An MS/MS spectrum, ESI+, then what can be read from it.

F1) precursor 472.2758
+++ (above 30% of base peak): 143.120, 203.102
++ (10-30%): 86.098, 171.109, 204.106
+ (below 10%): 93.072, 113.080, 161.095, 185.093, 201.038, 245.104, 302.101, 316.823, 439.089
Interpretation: Tentative composition C21H38N5O7+. Observed at 198 s.

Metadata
Source: Mus musculus
Instrument: maXis
This injection: material: blood; health: healthy; extract: methanol-water (7:3); method: C18 reverse phase, ESI positive, maXis Impact HD; treatment: vehicle gavage; background: antibiotic treated (ampicillin, vancomycin, neomycin, metronidazole)
Data set: Antibiotic Mice All Tissue
MassIVE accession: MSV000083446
